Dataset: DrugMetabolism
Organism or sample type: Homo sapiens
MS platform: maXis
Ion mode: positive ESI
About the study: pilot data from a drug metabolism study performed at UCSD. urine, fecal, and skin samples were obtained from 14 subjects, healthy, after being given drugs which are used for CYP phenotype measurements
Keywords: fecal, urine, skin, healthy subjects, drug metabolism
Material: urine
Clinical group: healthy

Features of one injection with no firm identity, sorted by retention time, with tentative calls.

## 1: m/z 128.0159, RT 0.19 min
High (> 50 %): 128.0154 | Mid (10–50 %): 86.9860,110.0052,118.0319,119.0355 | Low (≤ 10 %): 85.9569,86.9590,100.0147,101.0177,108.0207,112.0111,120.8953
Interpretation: The ion is C5H6NOS+.

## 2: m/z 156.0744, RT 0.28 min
High (> 50 %): 156.0747 [precursor] | Mid (10–50 %): 88.0326,110.0676 [C3H9N3Na+] | Low (≤ 10 %): 79.0216,93.0395,106.9887,109.1070,111.0476,111.0711,112.0373 [C3H7NNaO2+],118.9174,126.0869,127.0463 [C3H8N2NaO2+],146.0055,154.0363
Interpretation: Best ion formula, uncertain: C4H11N3NaO2+. Another ion of the same compound would help confirm this. Confidence 0.61.

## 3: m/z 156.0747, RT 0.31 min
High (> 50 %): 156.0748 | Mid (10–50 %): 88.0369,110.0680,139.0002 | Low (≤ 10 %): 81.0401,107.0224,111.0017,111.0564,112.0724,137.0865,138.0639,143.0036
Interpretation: Best ion formula, uncertain: C4H11N3NaO2+. Another ion of the same compound would help confirm this.

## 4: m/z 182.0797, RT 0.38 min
High (> 50 %): 136.0730,165.0543 [C9H9O3+],182.0794 [precursor] | Mid (10–50 %): 123.0403 | Low (≤ 10 %): 86.0296,124.0482,131.9777,141.0330,147.0363,151.0263,165.0178,166.0562,167.0583
Interpretation: The ion is C9H12NO3+. Likely class: Carboxylic acids and derivatives. This scan alone may not settle the call. Confidence 0.95.

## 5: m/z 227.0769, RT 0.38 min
High (> 50 %): 185.0652 [C6H9N4O3+] | Mid (10–50 %): 157.0702 [C5H9N4O2+],181.0703 [C7H9N4O2+],186.0686,209.0665 [C8H9N4O3+],227.0770 [precursor] | Low (≤ 10 %): 158.0713,167.0550 [C6H7N4O2+],182.0743
Interpretation: Likely 5-Acetylamino-6-formylamino-3-methyluracil, CC(=O)Nc1c(NC=O)[nH]c(=O)n(C)c1=O (C8H10N4O4, [M+H]+). Confidence 0.79.
Structure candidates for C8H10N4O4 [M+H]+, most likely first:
  5-Acetylamino-6-formylamino-3-methyluracil, CC(=O)Nc1c(NC=O)[nH]c(=O)n(C)c1=O: 0.79
  something else: 0.21

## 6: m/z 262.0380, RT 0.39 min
High (> 50 %): 216.0320 [C8H10NO4S+] | Mid (10–50 %): 136.0744 [C8H10NO+ tyrosine immonium],217.0327,245.0109 [C9H9O6S+] | Low (≤ 10 %): 114.0598,119.0443,137.0723,162.0708,164.0407,165.0529 [C9H9O3+],182.0817 [C9H12NO3+ (piece *Oc1ccc(CC(N)C(=O)O)cc1)],190.9630 [C5H3O6S+],199.0080,203.0500,214.0041,218.0245,218.0519,218.0928,236.0336,238.8750,254.0260,259.0333
Interpretation: Likely tyrosine O-sulfate, NC(Cc1ccc(OS(=O)(=O)O)cc1)C(=O)O (C9H11NO6S, [M+H]+). Likely class: Carboxylic acids and derivatives. Confidence 0.71.
Structure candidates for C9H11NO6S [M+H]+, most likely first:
  tyrosine O-sulfate, NC(Cc1ccc(OS(=O)(=O)O)cc1)C(=O)O: 0.71
  something else: 0.29

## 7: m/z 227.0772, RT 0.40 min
High (> 50 %): 185.0653 [C6H9N4O3+] | Mid (10–50 %): 157.0708 [C5H9N4O2+],167.0564 [C6H7N4O2+],181.0709 [C7H9N4O2+],209.0644 [C8H9N4O3+],227.0779 [precursor] | Low (≤ 10 %): 142.0802,182.0723,186.0702,209.0363
Interpretation: Likely 5-Acetylamino-6-formylamino-3-methyluracil, CC(=O)Nc1c(NC=O)[nH]c(=O)n(C)c1=O (C8H10N4O4, [M+H]+). Confidence 0.79.
Structure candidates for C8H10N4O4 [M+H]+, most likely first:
  5-Acetylamino-6-formylamino-3-methyluracil, CC(=O)Nc1c(NC=O)[nH]c(=O)n(C)c1=O: 0.79
  something else: 0.21

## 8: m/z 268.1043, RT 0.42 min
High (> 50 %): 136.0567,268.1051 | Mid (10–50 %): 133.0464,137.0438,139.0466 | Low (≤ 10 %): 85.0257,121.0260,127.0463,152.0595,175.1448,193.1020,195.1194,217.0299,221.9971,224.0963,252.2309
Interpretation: The ion is C10H14N5O4+.

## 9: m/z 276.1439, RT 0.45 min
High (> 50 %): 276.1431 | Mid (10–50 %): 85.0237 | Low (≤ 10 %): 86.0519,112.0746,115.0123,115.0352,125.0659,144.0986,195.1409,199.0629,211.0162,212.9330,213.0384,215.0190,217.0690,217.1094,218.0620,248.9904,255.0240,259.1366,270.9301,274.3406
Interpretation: Ion C12H22NO6+, likely [M+H]+ of C12H21NO6; structure open.

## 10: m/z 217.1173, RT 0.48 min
High (> 50 %): 112.0715,175.1072 [C7H15N2O3+] | Mid (10–50 %): 113.0789,157.0959 [C7H13N2O2+],199.1059 [C9H15N2O3+],217.1178 [precursor] | Low (≤ 10 %): 87.0882,115.0853 [C5H11N2O+],116.0676,120.9605,121.0625,129.0975,139.0853 [C7H11N2O+],150.9686,158.0758,171.1111 [C8H15N2O2+],172.1137,173.0842,182.0762,197.0087,199.1574
Interpretation: Likely 2,5-Bis(acetylamino)pentanoic acid, CC(=O)NCCCC(NC(C)=O)C(=O)O (C9H16N2O4, [M+H]+). Confidence 0.86.
Structure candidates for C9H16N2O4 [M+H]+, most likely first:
  2,5-Bis(acetylamino)pentanoic acid, CC(=O)NCCCC(NC(C)=O)C(=O)O: 0.86
  something else: 0.14

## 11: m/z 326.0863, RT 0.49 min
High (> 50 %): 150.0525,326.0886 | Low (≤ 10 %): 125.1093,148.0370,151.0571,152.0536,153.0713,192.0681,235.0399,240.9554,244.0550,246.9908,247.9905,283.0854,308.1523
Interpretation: The ion is C14H16NO8+. Likely class: Organooxygen compounds. This scan alone may not settle the call. Confidence 0.97.

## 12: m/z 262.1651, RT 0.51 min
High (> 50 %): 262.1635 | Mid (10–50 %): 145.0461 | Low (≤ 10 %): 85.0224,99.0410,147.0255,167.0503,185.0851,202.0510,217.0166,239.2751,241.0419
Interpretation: Best ion formula, uncertain: C12H24NO5+. This scan alone may not settle the call.

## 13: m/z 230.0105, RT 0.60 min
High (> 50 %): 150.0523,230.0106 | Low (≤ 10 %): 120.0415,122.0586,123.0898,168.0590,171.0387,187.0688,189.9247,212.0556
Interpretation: Best ion formula, uncertain: C8H8NO5S+. This scan alone may not settle the call. Some main peaks are unassigned, so the spectrum may be mixed.

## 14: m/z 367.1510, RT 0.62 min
High (> 50 %): 367.1526 [precursor] | Mid (10–50 %): 229.0963 [C13H13N2O2+],230.0804 [C13H12NO3+],247.1069 [C13H15N2O3+],332.1144 [C17H18NO6+],349.1454 | Low (≤ 10 %): 144.0776,182.0582 [C12H8NO+],184.0725,188.0676,202.0836 [C12H12NO2+],212.0683,214.0872 [C13H12NO2+],254.0801 [C15H12NO3+],271.1102,276.1237 [C15H18NO4+],284.0942,294.1283,314.1042 [C17H16NO5+],331.1308 [C17H19N2O5+],350.1230 [C17H20NO7+],365.1397
Interpretation: Tentatively Tryptophan 2-C-mannoside, NC(Cc1c(C2OC(CO)C(O)C(O)C2O)[nH]c2ccccc12)C(=O)O (C17H22N2O7, [M+H]+). Confidence 0.55.
Structure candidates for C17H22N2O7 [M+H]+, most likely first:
  Tryptophan 2-C-mannoside, NC(Cc1c(C2OC(CO)C(O)C(O)C2O)[nH]c2ccccc12)C(=O)O: 0.55
  1-beta-D-Glucopyranosyl-L-tryptophan, NC(Cc1cn(C2OC(CO)C(O)C(O)C2O)c2ccccc12)C(=O)O: 0.05
  O=C(O)C1Cc2c([nH]c3ccccc23)C(C(O)C(O)C(O)C(O)CO)N1: 0.05
  something else: 0.35

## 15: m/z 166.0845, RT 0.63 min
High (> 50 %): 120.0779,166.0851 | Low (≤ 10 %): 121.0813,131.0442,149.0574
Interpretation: Formula candidates: C7H13NNaO2+ (79% of fragment height). Losses from the precursor: CH2O2 to 120.0779.
